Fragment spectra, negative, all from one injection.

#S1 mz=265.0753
50.9756/3
56.0356/4
57.0503/4
59.0140/100 "C2H3O2-"
79.9577/11
96.9604/44 "HO4S-"
233.0233/4
What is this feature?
Best ion formula, uncertain: C10H17O6S-. A better scan would help confirm this. Retention time: 42 s. Energy setting: 77.

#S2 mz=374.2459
64.0193/1 "C4H2N-"
232.1097/2 "C12H14N3O2-"
289.1801/2 "C16H23N3O2-•"
290.1876/2 "C16H24N3O2- (C5H8O lost)"
316.1682/1
358.2136/1 "C20H28N3O3- (CH4 lost)"
374.2458/100 "C21H32N3O3- (precursor)"
Which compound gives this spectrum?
Tentatively CC(C)(C)C(=O)Nc1cc(NC(=O)C(C)(C)C)cc(NC(=O)C(C)(C)C)c1 (C21H33N3O3, [M-H]-). Likely class: Benzene and substituted derivatives. Retention time: 42 s. Energy setting: 77.
Candidates for C21H33N3O3 [M-H]-, with the chance of each: CC(C)(C)C(=O)Nc1cc(NC(=O)C(C)(C)C)cc(NC(=O)C(C)(C)C)c1: 64%; CC(C)(C)C(=O)Nc1ccc(NC(=O)C(C)(C)C)c(NC(=O)C(C)(C)C)c1: 3%; something else: 33%

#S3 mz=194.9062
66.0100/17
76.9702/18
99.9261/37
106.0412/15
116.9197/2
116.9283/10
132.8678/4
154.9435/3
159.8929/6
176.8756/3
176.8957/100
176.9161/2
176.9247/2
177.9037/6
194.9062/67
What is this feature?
Reads as inorganic or metal-containing ion. Retention time: 42 s. Energy setting: 77.

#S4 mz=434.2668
59.0140/10 "C2H3O2-"
96.9606/1
227.0495/1
374.2458/100 "C21H32N3O3- (C2H4O2 lost)"
Which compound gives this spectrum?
Ion C23H36N3O5-, likely [M+CH3COO]- of C21H33N3O3; structure open. Likely class: Benzene and substituted derivatives. Retention time: 42 s. Energy setting: 77.
Candidates for C21H33N3O3 [M+CH3COO]-, with the chance of each: CC(C)(C)C(=O)Nc1cc(NC(=O)C(C)(C)C)cc(NC(=O)C(C)(C)C)c1: 49%; N-[3,5-bis(3-methylbutanoylamino)phenyl]-3-methylbutanamide, CC(C)CC(=O)Nc1cc(NC(=O)CC(C)C)cc(NC(=O)CC(C)C)c1: 4%; something else: 47%

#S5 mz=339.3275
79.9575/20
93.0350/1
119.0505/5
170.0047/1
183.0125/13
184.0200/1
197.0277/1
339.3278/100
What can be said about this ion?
Best ion formula, uncertain: C22H43O2-. May be an in-source fragment. Retention time: 42 s. Energy setting: 77.

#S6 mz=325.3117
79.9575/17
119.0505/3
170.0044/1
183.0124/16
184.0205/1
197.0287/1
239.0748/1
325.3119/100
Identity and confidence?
Best ion formula, uncertain: C21H41O2-. Retention time: 42 s. Energy setting: 77.

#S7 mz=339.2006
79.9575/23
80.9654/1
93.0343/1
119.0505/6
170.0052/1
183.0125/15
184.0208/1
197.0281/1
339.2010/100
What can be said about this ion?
Likely calcium adduct ion: CaC13H35N2O3S-. The spectrum may be mixed. Retention time: 43 s. Energy setting: 77.

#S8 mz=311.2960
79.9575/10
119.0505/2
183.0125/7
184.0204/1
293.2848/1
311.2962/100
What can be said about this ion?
Ion C20H39O2-, likely [M-H]- of C20H40O2; structure open. Retention time: 43 s. Energy setting: 77.

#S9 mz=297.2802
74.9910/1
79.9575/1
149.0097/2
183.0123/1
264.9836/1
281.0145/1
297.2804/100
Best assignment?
Composition C19H37O2-; not identified further. Retention time: 44 s. Energy setting: 77.

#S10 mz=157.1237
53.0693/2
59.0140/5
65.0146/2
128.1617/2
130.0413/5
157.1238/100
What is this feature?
Ion C9H17O2-, likely [M-H]- of C9H18O2; structure open. Retention time: 44 s. Energy setting: 77.

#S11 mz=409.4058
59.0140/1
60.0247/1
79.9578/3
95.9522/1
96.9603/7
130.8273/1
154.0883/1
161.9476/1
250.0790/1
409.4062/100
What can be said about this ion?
Best ion formula, uncertain: C27H53O2-. Retention time: 45 s. Energy setting: 77.

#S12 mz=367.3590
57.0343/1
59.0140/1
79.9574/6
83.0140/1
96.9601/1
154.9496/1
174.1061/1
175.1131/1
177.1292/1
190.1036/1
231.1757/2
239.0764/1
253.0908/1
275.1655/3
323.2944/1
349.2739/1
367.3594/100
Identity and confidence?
Ion C24H47O2-, likely [M-H]- of C24H48O2; structure open. Retention time: 45 s. Energy setting: 77.

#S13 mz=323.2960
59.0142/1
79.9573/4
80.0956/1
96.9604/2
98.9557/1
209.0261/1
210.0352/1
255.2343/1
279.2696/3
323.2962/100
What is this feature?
Ion C21H39O2-, likely [M-H]- of C21H40O2; structure open. Retention time: 46 s. Energy setting: 77.

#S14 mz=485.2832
53.9215/4
59.0139/1
62.9642/20
78.9592/6 "O3P-"
79.9574/3
95.9526/1
96.9602/6
173.0969/1 "C12H13O-"
255.2350/1
280.1229/1
421.3118/1
469.2515/3 "C28H38O4P- (CH4 lost)"
470.2581/1
485.2829/100 "C29H42O4P- (precursor)"
What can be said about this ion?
Ion C29H42O4P-, likely [M-H]- of C29H43O4P; structure open. Retention time: 47 s. Energy setting: 77.
Candidates for C29H43O4P [M-H]-, with the chance of each: CC(C)(C)c1cc2c(c(C(C)(C)C)c1)OP(=O)(O)Oc1c(cc(C(C)(C)C)cc1C(C)(C)C)C2: 34%; CC(C)(C)c1cc(C(C)(C)C)c2cc1Cc1cc(c(C(C)(C)C)cc1C(C)(C)C)OP(=O)(O)O2: 6%; CC(C)(C)c1c2ccc(c1C(C)(C)C)OP(=O)(O)Oc1ccc(c(C(C)(C)C)c1C(C)(C)C)C2: 5%; CC(C)(C)c1cc2c(c(C(C)(C)C)c1)OP(O)Oc1c(cc(C(C)(C)C)c(O)c1C(C)(C)C)C2 (in silico): 5%; something else: 50%

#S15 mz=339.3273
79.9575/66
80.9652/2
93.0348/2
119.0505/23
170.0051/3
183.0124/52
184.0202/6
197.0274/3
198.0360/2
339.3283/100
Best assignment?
Best ion formula, uncertain: C22H43O2-. The spectrum may be mixed. Retention time: 48 s. Energy setting: 77.

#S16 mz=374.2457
232.1095/2 "C12H14N3O2-"
289.1797/1 "C16H23N3O2-•"
290.1875/2 "C16H24N3O2- (C5H8O lost)"
316.1667/1 "C17H22N3O3- (C4H10 lost)"
358.2140/1 "C20H28N3O3- (CH4 lost)"
374.2458/100 "C21H32N3O3- (precursor)"
Annotation?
Tentatively CC(C)(C)C(=O)Nc1cc(NC(=O)C(C)(C)C)cc(NC(=O)C(C)(C)C)c1 (C21H33N3O3, [M-H]-). Likely class: Benzene and substituted derivatives. Retention time: 48 s. Energy setting: 77.
Candidates for C21H33N3O3 [M-H]-, with the chance of each: CC(C)(C)C(=O)Nc1cc(NC(=O)C(C)(C)C)cc(NC(=O)C(C)(C)C)c1: 65%; CC(C)(C)C(=O)Nc1ccc(NC(=O)C(C)(C)C)c(NC(=O)C(C)(C)C)c1: 3%; something else: 32%

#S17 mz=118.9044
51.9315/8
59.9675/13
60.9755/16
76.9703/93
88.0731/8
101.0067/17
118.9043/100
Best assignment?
Reads as inorganic or metal-containing ion. Retention time: 49 s. Energy setting: 77.

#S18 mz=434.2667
59.0139/14 "C2H3O2-"
174.1203/3
374.2456/100 "C21H32N3O3- (C2H4O2 lost)"
430.7671/3
What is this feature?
Best ion formula, uncertain: C23H36N3O5-. Retention time: 49 s. Energy setting: 77.

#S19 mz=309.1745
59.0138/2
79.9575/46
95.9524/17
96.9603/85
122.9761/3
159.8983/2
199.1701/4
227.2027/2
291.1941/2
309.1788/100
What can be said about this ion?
Formula candidates: C14H29O5S- 0.88. The first would be C14H30O5S as [M-H]-. Assuming C14H29O5S-: fragment formulas: 199.1701 C12H23O2-, 96.9603 HO4S-. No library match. Retention time: 49 s. Energy setting: 77.

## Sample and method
Sample origin: Escherichia coli
Mass spectrometer: Thermo Orbitrap Exploris 240
Dose: 4x MIC
Strain: clinical isolate
Time: 4 h
Material: bacterial cell pellet
Title: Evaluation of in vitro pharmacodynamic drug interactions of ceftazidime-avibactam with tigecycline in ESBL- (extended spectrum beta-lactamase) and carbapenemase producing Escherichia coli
